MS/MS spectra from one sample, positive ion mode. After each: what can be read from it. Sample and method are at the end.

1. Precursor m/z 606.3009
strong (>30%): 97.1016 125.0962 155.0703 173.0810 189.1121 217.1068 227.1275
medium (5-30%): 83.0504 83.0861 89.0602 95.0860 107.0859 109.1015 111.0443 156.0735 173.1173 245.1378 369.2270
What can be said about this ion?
Fragments with one fitting formula: 173.1173 C9H17O3+, 155.0703 C8H11O3+, 125.0962 C8H13O+, 111.0443 C6H7O2+, 109.1015 C8H13+, 107.0859 C8H11+, 97.1016 C7H13+, 95.0860 C7H11+, 89.0602 C4H9O2+, 83.0861 C6H11+. Possible markers: 89.0602 (polyethylene glycol unit). No formula scored well. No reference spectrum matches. Observed at 274 s.

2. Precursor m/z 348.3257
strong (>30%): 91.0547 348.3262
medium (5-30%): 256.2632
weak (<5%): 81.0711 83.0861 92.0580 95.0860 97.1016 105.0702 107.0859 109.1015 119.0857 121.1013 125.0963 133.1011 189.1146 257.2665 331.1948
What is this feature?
Ion C23H42NO+, likely [M]+ of C23H42NO; structure open. Likely class: Benzene and substituted derivatives. (p = 0.77). Observed at 269 s.
Annotated peaks: m/z 348.3262 C23H42NO+ (precursor); m/z 256.2632 C16H34NO+ (loss of C7H8); m/z 125.0963 C8H13O+; m/z 121.1013 C9H13+; m/z 119.0857 C9H11+; m/z 109.1015 C8H13+; m/z 107.0859 C8H11+; m/z 105.0702 C8H9+; m/z 97.1016 C7H13+; m/z 95.0860 C7H11+; m/z 91.0547 C7H7+; m/z 83.0861 C6H11+

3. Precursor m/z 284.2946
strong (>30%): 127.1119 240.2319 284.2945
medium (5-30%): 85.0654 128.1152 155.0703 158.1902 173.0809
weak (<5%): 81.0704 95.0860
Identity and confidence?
Ion C18H38NO+, likely [M+H]+ of C18H37NO; structure open. (p = 0.80). Observed at 272 s.
Annotated peaks: m/z 284.2945 C18H38NO+ (precursor); m/z 240.2319 C15H30NO+ (loss of C3H8); m/z 158.1902 C10H24N+; m/z 127.1119 C8H15O+; m/z 95.0860 C7H11+; m/z 85.0654 C5H9O+; m/z 81.0704 C6H9+

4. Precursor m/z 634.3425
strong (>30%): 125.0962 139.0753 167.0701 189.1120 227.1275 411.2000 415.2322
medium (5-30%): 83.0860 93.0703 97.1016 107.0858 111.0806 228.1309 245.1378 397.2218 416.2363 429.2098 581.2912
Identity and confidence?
Best ion formula, uncertain: C30H52NO13+. (p = 0.69). Observed at 269 s.
Annotated peaks: m/z 415.2322 C21H35O8+; m/z 411.2000 C21H31O8+; m/z 397.2218 C21H33O7+; m/z 245.1378 C12H21O5+; m/z 227.1275 C12H19O4+; m/z 189.1120 C9H17O4+; m/z 167.0701 C9H11O3+; m/z 139.0753 C8H11O2+; m/z 125.0962 C8H13O+; m/z 111.0806 C7H11O+; m/z 107.0858 C8H11+; m/z 97.1016 C7H13+; m/z 93.0703 C7H9+; m/z 83.0860 C6H11+

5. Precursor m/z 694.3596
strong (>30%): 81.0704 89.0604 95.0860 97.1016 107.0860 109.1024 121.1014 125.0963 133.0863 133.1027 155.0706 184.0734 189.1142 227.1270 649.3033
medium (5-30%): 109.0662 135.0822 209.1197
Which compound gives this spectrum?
Precursor loses C2H7N to 649.3033. Fragments with one fitting formula: 155.0706 C8H11O3+, 125.0963 C8H13O+, 121.1014 C9H13+, 107.0860 C8H11+, 97.1016 C7H13+, 95.0860 C7H11+, 89.0604 C4H9O2+, 81.0704 C6H9+. Possible markers: 89.0604 (polyethylene glycol unit). No formula scored well. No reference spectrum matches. Observed at 274 s.

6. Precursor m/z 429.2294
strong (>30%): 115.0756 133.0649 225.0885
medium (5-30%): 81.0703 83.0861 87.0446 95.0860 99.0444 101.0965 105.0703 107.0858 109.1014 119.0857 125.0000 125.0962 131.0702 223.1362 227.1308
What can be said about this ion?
Fragments with one fitting formula: 131.0702 C6H11O3+, 125.0962 C8H13O+, 119.0857 C9H11+, 115.0756 C6H11O2+, 109.1014 C8H13+, 107.0858 C8H11+, 105.0703 C8H9+, 101.0965 C6H13O+, 99.0444 C5H7O2+, 95.0860 C7H11+, 87.0446 C4H7O2+, 83.0861 C6H11+, 81.0703 C6H9+. No formula scored well. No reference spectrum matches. Observed at 269 s.

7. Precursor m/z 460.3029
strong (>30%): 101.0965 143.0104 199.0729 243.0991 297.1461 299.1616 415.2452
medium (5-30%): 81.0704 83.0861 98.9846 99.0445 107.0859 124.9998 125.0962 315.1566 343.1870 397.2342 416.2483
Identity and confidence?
Ion C20H47NO8P+, likely [M+NH4]+ of C20H43O8P; structure open. (p = 0.78). Observed at 273 s.
Annotated peaks: m/z 415.2452 C18H40O8P+ (loss of C2H7N); m/z 397.2342 C18H38O7P+ (loss of C2H9NO); m/z 343.1870 C14H32O7P+; m/z 315.1566 C12H28O7P+; m/z 299.1616 C12H28O6P+; m/z 243.0991 C8H20O6P+; m/z 199.0729 C6H16O5P+; m/z 143.0104 C2H8O5P+; m/z 125.0962 C8H13O+; m/z 124.9998 C2H6O4P+; m/z 107.0859 C8H11+; m/z 101.0965 C6H13O+; m/z 99.0445 C5H7O2+; m/z 98.9846 H4O4P+; m/z 83.0861 C6H11+; m/z 81.0704 C6H9+

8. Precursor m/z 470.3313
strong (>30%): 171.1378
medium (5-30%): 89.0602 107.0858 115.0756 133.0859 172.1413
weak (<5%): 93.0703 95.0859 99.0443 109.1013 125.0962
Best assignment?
[M+NH4]+ of C22H44O9; best candidate, uncertain: CCCCCCCC(=O)OCCOCCOCCOCCOCCOCCOCCO. (p = 0.57). Observed at 276 s.
Annotated peaks: m/z 171.1378 C10H19O2+; m/z 125.0962 C8H13O+; m/z 115.0756 C6H11O2+; m/z 109.1013 C8H13+; m/z 107.0858 C8H11+; m/z 99.0443 C5H7O2+; m/z 95.0859 C7H11+; m/z 93.0703 C7H9+; m/z 89.0602 C4H9O2+
Chance of each structure for C22H44O9 [M+NH4]+: CCCCCCCC(=O)OCCOCCOCCOCCOCCOCCOCCO (57%); something else (43%)

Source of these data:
Source: Homo sapiens
Mass spectrometer: Q Exactive
Preparation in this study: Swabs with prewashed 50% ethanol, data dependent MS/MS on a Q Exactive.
Material: skin or object surface swab
Extract: 50% ethanol swab
Project: MS Group 4 Person 4.1 through 4.4
MassIVE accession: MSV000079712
